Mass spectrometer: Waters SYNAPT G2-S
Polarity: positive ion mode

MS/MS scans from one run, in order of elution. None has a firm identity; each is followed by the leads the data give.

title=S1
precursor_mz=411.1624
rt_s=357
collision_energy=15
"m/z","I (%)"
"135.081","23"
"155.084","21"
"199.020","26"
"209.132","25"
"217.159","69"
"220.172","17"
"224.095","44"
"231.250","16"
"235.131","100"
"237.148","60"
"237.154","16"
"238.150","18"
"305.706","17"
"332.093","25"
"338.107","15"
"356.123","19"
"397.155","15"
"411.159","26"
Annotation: Precursor loses C6H8O6 to 235.131.

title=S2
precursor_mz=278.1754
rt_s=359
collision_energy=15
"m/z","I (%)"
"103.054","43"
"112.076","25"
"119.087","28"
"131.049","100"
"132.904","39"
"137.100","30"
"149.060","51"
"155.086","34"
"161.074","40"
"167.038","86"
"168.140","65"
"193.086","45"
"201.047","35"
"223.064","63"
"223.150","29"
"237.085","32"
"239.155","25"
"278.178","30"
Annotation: Tentative composition C16H24NO3+. Some main peaks are unassigned, so the spectrum may be mixed.

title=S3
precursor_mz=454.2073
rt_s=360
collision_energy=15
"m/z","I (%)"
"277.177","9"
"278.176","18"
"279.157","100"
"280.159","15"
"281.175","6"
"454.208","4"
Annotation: Ion formula C22H32NO9+; adduct and structure open. A better scan would help confirm this.

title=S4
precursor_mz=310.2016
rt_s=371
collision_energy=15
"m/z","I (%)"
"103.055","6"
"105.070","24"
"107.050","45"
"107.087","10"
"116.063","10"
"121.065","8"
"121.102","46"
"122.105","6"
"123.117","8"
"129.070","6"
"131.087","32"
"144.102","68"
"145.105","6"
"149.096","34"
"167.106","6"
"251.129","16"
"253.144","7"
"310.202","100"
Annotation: A weak lead: CAR 10:3, C17H27NO4, [M+H]+.
Fragment ions: 103.055 = C8H7+; 105.070 = C8H9+; 107.050 = C7H7O+; 107.087 = C8H11+; 121.065 = C8H9O+; 121.102 = C9H13+; 123.117 = C9H15+; 129.070 = C10H9+; 131.087 = C10H11+; 144.102 = C7H14NO2+; 149.096 = C10H13O+; 167.106 = C10H15O2+; 251.129 = C14H19O4+; 253.144 = C14H21O4+; 310.202 = C17H28NO4+ (precursor)

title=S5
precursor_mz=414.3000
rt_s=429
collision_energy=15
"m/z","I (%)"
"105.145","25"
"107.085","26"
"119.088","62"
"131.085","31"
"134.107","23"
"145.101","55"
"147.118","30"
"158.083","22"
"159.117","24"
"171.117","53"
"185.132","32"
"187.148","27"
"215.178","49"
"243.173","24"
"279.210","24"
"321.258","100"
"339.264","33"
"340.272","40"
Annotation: Likely glycodeoxycholic acid, CC(CCC(=O)NCC(=O)O)C1CCC2C3CCC4CC(O)CCC4(C)C3CC(O)C12C or a close isomer (C26H43NO5, [M+H-2H2O]+).
Fragment ions: 107.085 = C8H11+; 131.085 = C10H11+; 145.101 = C11H13+; 147.118 = C11H15+; 159.117 = C12H15+; 171.117 = C13H15+; 185.132 = C14H17+; 187.148 = C14H19+; 215.178 = C16H23+; 243.173 = C17H23O+; 279.210 = C21H27+; 321.258 = C24H33+
Ranked candidates: glycodeoxycholic acid, CC(CCC(=O)NCC(=O)O)C1CCC2C3CCC4CC(O)CCC4(C)C3CC(O)C12C as [M+H-2H2O]+: 0.44; Glycoursodeoxycholic acid, CC(CCC(=O)NCC(=O)O)C1CCC2C3C(O)CC4CC(O)CCC4(C)C3CCC12C as [M+H-2H2O]+: 0.05; CC(CCC(=O)NCC(=O)O)C1CCC2C3CC=C4CC(O)CCC4(C)C3CCC12C as [M+H-H2O]+: 0.04; not listed: 0.47

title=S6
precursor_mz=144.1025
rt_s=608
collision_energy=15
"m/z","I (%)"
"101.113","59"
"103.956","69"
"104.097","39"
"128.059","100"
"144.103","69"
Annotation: Tentative composition C7H14NO2+. Some main peaks are unassigned, so the spectrum may be mixed.

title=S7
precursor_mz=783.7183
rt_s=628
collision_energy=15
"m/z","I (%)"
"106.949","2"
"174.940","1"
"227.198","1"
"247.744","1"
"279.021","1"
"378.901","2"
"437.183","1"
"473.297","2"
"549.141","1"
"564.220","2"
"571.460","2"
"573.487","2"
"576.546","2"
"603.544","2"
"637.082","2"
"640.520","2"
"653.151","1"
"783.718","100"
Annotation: Tentative composition C47H95N2O6+. This ion alone may not settle the call.

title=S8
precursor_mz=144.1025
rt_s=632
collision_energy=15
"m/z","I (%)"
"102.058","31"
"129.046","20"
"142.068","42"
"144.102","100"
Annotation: Tentative composition C7H14NO2+.

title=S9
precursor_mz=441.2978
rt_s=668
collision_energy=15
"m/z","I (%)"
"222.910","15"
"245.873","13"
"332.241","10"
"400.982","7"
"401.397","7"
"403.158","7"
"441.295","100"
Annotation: Ion formula C26H42NaO4+; adduct and structure open. This ion alone may not settle the call.

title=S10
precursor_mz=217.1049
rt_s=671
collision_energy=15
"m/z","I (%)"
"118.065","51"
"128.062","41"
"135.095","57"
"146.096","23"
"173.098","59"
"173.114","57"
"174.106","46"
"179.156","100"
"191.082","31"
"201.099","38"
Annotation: Precursor loses CO2 to 173.114. Fragments with one fitting formula: 118.065 C8H8N+.

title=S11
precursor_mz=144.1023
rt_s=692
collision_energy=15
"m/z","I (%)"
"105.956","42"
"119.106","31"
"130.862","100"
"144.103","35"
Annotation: Tentative composition C7H14NO2+. Some main peaks are unassigned, so the spectrum may be mixed.

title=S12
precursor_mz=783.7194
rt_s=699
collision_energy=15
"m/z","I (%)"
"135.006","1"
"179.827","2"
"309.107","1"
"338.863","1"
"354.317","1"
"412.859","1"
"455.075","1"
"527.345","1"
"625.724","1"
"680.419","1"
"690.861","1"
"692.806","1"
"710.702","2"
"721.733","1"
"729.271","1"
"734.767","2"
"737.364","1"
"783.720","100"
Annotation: Tentative composition C47H95N2O6+. This ion alone may not settle the call.

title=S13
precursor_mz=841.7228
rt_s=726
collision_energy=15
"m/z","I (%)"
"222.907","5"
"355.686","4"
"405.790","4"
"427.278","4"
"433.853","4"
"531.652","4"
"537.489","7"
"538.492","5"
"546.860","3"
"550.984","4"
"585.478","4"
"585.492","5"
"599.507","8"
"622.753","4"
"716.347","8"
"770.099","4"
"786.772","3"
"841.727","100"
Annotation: Tentative composition C52H98NaO6+. This ion alone may not settle the call.

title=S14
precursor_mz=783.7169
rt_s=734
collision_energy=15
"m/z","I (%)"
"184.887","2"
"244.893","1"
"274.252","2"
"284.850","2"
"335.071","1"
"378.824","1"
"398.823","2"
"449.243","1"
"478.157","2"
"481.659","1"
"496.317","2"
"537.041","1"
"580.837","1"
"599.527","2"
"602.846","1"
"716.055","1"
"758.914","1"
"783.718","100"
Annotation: Tentative composition C47H95N2O6+. This ion alone may not settle the call.

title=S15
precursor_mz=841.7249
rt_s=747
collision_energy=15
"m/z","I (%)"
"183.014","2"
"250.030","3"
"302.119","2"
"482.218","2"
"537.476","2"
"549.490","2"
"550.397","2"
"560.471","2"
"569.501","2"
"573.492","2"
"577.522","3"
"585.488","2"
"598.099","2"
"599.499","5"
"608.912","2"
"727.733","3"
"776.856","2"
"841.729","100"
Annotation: Tentative composition C52H98NaO6+. This ion alone may not settle the call.
